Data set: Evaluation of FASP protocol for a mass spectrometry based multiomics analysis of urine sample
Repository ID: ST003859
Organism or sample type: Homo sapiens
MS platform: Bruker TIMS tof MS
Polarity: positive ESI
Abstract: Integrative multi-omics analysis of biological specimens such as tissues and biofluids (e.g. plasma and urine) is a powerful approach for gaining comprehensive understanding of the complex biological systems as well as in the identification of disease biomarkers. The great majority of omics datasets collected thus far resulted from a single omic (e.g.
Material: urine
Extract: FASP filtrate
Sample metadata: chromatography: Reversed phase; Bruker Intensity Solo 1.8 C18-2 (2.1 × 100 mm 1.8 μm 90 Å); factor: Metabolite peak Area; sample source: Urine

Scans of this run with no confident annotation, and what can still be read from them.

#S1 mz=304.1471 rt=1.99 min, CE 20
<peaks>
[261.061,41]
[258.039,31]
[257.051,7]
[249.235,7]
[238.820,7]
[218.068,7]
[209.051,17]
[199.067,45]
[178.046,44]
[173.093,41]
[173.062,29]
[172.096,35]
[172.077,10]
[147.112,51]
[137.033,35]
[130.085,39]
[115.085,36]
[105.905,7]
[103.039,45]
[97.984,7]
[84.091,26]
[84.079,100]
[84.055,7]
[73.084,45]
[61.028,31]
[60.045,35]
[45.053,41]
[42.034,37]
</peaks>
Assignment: Tentative composition C12H22N3O6+. This scan alone may not settle the call.

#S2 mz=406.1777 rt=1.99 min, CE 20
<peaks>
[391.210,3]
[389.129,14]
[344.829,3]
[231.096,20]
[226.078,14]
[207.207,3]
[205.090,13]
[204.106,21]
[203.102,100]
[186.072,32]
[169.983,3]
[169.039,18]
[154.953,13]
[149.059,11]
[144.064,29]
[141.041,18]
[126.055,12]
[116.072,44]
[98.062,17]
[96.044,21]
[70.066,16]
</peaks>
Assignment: Neutral losses: C8H13NO5 to 203.102. Fragments with one fitting formula: 116.072 C5H10NO2+, 70.066 C4H8N+. Ranked ion formulas (unconfirmed): C20H28N3O4S+, score 0.20.

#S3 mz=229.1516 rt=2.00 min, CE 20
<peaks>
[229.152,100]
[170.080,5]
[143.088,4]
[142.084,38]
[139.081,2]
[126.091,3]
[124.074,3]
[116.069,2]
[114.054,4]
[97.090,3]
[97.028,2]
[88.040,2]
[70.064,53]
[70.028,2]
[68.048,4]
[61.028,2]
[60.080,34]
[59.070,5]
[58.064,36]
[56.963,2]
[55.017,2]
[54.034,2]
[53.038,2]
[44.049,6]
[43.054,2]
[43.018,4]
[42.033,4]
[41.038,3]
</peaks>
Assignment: Fragments: 142.084 C7H12NO2+, 70.064 C4H8N+. Tentative composition C11H21N2O3+.

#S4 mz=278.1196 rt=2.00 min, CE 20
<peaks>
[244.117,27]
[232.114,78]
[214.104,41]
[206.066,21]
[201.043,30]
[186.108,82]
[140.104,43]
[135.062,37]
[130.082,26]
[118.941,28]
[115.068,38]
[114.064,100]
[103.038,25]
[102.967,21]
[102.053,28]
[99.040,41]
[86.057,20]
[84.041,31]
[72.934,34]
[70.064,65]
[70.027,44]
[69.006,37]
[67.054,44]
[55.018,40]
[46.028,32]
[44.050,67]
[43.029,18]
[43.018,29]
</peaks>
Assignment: Neutral losses: CH2O2 to 232.114, CH2O2 + H2O to 214.104. Tentative composition C11H20NO7+. This scan alone may not settle the call.

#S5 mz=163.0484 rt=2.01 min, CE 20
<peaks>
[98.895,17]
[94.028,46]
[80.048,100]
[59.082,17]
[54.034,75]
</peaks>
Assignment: Ranked ion formulas (unconfirmed): C8H7N2O2+, score 0.79. The first would be C8H6N2O2 as [M+H]+. Under C8H7N2O2+: fragments: 80.048 C5H6N+, 54.034 C3H4N+.

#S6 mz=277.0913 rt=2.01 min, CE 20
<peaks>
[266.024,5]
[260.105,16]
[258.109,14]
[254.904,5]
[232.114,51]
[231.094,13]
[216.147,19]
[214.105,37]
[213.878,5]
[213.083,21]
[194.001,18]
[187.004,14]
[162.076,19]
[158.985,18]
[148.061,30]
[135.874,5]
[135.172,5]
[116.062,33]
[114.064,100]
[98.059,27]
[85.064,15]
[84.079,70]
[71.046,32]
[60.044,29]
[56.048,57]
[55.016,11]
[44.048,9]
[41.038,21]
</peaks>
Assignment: Fragments with one fitting formula: 84.079 C5H10N+, 60.044 C2H6NO+, 56.048 C3H6N+. Ranked ion formulas (unconfirmed): C12H13N4O4+, score 0.25.

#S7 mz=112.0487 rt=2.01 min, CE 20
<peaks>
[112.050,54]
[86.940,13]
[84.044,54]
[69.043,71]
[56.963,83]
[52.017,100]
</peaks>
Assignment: Neutral losses: HNCO to 69.043. Tentatively Cytosine, N=c1ccnc(O)[nH]1 (C4H5N3O, [M+H]+). This scan alone may not settle the call.
Ranked candidates for C4H5N3O [M+H]+: 52% Cytosine, N=c1ccnc(O)[nH]1; 48% other

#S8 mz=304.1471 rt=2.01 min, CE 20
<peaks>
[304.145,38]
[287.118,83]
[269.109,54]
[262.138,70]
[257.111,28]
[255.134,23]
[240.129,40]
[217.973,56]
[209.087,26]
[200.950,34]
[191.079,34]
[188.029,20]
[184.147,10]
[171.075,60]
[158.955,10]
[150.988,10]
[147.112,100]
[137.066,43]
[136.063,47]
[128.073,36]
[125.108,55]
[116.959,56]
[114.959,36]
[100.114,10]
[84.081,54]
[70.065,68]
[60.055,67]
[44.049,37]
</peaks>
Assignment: Neutral losses: H2O + NH3 to 269.109, C2H2O to 262.138. Tentative composition C12H22N3O6+. This scan alone may not settle the call.

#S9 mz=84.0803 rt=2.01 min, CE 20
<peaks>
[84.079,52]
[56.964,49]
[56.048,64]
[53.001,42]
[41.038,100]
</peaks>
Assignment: Neutral losses: C2H4 to 56.048. Fragments: 56.048 C3H6N+, 41.038 C3H5+. C5H10N+; most likely C5H9N as [M+H]+. No structure assigned.
Ranked candidates for C5H9N [M+H]+: 22% Pentanenitrile, CCCCC#N; 8% 2-Methylbutyronitrile, CCC(C)C#N; 5% 1-methyl-1-azaspiro[2.2]pentane, CN1CC12CC2; 65% other

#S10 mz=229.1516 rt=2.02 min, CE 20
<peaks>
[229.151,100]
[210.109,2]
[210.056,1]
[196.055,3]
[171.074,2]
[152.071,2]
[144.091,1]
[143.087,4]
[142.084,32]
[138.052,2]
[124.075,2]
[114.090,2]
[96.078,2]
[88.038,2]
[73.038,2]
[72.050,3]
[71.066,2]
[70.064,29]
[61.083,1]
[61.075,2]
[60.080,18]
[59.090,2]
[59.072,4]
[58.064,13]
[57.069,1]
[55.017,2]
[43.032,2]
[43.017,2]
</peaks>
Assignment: Assigned ions: 142.084 C7H12NO2+, 70.064 C4H8N+, 60.080 C3H10N+, 58.064 C3H8N+. Tentative composition C11H21N2O3+.

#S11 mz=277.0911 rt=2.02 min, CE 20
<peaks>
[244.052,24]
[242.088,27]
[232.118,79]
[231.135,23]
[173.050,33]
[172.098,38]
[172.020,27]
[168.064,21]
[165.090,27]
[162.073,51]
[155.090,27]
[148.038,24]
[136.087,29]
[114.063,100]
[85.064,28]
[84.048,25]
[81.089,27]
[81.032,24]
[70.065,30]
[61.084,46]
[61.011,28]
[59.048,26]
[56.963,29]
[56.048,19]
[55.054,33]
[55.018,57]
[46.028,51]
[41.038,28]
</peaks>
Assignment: Fragments with one fitting formula: 70.065 C4H8N+, 55.054 C4H7+, 55.018 C3H3O+.

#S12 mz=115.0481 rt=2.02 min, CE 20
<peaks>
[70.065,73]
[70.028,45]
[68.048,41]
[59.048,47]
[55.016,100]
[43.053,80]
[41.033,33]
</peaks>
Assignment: Tentative composition C4H7N2O2+. This scan alone may not settle the call.
Ranked candidates for C4H6N2O2 [M+H]+: 21% 5,6-Dihydrouracil, O=C1CCNC(=O)N1; 79% other

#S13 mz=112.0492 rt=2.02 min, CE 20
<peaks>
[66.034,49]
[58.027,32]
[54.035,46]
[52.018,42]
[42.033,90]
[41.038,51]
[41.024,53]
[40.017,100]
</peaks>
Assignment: Assigned ions: 54.035 C3H4N+, 42.033 C2H4N+, 41.038 C3H5+, 40.017 C2H2N+. C4H6N3O+; most likely C4H5N3O as [M+H]+. No structure assigned.

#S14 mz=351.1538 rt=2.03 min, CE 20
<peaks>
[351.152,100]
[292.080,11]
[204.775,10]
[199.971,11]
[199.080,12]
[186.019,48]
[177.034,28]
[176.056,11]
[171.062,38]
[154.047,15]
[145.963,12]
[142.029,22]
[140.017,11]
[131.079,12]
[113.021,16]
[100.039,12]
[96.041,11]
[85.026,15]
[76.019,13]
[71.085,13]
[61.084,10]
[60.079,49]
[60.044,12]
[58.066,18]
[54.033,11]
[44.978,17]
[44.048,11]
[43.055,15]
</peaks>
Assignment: Fragments with one fitting formula: 60.079 C3H10N+, 58.066 C3H8N+, 43.055 C3H7+. The spectrum may be mixed.

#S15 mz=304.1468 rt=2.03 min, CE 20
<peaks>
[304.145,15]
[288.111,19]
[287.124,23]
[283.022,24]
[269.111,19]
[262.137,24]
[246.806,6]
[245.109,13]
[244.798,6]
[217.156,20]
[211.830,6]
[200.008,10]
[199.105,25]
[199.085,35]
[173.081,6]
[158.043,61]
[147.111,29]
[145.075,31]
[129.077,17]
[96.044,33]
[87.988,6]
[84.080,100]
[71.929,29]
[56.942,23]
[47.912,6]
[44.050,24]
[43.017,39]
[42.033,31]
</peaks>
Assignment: Neutral losses: H2O + NH3 to 269.111, C2H2O to 262.137. Tentative composition C12H22N3O6+. This scan alone may not settle the call.

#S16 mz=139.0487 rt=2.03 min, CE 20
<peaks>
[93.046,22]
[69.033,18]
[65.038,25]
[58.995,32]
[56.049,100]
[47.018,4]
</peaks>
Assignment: Peaks explained: 93.046 C5H5N2+, 69.033 C4H5O+, 65.038 C5H5+, 56.049 C3H6N+. Tentative composition C6H7N2O2+.
Ranked candidates: 26% 5,7a-dihydro-3H-furo[3,4-d]pyrimidin-7-one, O=C1OCC2=CNC=NC12 as [M+H]+; 21% Imidazol-4-one-5-propionic acid, O=C(O)CCC1N=CNC1=O as [M+H-H2O]+; 14% 4,7-dihydro-1H-[1,2]oxazolo[3,4-b]pyridin-3-one, O=c1o[nH]c2c1CC=CN2 as [M+H]+; 39% other

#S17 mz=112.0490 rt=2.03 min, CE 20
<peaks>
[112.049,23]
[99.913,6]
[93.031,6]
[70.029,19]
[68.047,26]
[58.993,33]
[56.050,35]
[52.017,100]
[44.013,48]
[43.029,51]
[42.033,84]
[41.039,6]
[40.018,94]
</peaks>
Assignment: Peaks explained: 70.029 C3H4NO+, 56.050 C3H6N+, 52.017 C3H2N+, 44.013 CH2NO+, 42.033 C2H4N+, 40.018 C2H2N+. [M+H]+ of C4H5N3O; a weak lead is Cytosine, N=c1ccnc(O)[nH]1 or something close to it. Class: Diazines.
Ranked candidates for C4H5N3O [M+H]+: 29% Cytosine, N=c1ccnc(O)[nH]1; 9% 1-hydroxypyrimidin-4-imine, N=c1ccn(O)cn1; 62% other

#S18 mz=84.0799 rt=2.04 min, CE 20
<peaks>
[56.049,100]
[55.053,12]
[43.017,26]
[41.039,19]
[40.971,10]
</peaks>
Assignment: Neutral losses: C2H4 to 56.049. C5H10N+; most likely C5H9N as [M+H]+. No structure assigned.
Ranked candidates for C5H9N [M+H]+: 24% Pentanenitrile, CCCCC#N; 8% 1,2,3,6-Tetrahydropyridine, C1=CCNCC1; 7% 2-Methylbutyronitrile, CCC(C)C#N; 61% other

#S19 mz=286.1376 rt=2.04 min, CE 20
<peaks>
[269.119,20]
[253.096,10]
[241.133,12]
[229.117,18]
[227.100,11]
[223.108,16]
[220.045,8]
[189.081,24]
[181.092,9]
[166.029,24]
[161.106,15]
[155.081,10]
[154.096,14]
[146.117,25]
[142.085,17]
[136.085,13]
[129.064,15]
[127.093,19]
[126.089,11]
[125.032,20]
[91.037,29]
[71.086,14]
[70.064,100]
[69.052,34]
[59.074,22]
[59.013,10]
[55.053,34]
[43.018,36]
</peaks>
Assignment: Neutral losses: C5H8O4 to 154.096. C12H20N3O5+; most likely C12H19N3O5 as [M+H]+. No structure assigned. This scan alone may not settle the call.
Ranked candidates for C12H19N3O5 [M+H]+: 12% CC(=O)NCCc1cn(C2OC(CO)C(O)C2O)cn1 (in silico); 88% other
